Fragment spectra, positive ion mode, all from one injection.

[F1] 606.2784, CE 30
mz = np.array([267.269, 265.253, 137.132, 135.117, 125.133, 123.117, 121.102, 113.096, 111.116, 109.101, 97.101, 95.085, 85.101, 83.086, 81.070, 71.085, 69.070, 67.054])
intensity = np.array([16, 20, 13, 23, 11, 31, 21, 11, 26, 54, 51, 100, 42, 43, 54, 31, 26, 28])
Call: Tentative formulas, best first: C31H41N3NaO8+ (78% of fragment height). By mass alone: 137.132 C10H17+, 135.117 C10H15+, 123.117 C9H15+, 113.096 C7H13O+, 111.116 C8H15+, 109.101 C8H13+, 97.101 C7H13+, 95.085 C7H11+, 85.101 C6H13+, 83.086 C6H11+, 81.070 C6H9+, 71.085 C5H11+, 69.070 C5H9+, 67.054 C5H7+. Eluted at 13.2 min.

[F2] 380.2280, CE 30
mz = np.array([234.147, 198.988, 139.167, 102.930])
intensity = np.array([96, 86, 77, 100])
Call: Tentative composition C17H34NO8+. Another ion of the same compound would help confirm this. Eluted at 13.2 min.

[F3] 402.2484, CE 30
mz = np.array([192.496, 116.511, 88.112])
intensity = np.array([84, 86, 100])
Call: Tentative composition C20H36NO7+. Another ion of the same compound would help confirm this. Much of the strong signal is not assigned to this ion. Eluted at 13.3 min.

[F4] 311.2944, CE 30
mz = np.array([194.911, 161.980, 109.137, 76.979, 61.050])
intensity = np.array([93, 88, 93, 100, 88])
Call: Composition C20H39O2+; not identified further. This scan alone may not settle the call. Much of the strong signal is not assigned to this ion. The spectrum may be mixed. Eluted at 13.4 min.

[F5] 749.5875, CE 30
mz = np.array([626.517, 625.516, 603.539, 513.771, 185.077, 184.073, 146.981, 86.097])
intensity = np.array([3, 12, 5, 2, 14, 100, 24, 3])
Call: Likely the lipid PC 33:0 (C41H82NO8P, [M+H]+). The selected precursor is its M+1 isotope peak. Eluted at 13.4 min.

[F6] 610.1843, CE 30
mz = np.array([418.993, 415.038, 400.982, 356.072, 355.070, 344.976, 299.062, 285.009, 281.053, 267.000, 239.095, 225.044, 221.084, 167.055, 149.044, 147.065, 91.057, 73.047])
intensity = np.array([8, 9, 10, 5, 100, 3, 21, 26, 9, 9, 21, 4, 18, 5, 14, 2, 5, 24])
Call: Likely siloxane background ion. Eluted at 13.5 min.

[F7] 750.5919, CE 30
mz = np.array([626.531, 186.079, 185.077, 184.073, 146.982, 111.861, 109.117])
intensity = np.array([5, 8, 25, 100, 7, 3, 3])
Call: Likely the lipid PC 33:0 (C41H82NO8P, [M+H]+). The selected precursor is its M+2 isotope peak. Eluted at 13.5 min.

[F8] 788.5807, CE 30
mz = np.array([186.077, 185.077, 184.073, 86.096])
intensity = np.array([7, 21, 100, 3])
annotation = ["", "", "C5H15NO4P+", ""]
Call: Tentative composition C43H83NO9P+. The spectrum may be mixed. Eluted at 13.5 min.

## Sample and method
Organism or sample type: Caenorhabditis elegans
Instrument: Thermo Orbitrap ID-X Tribrid
Sample metadata: genotype: wild type; material: whole worms (day 1 adults); medium: NGM plates with OP50, 51 mM NaCl; time: day 1 adult; method: positive mode lipidomics, C18; sample source: C.Elegans tissue
Project: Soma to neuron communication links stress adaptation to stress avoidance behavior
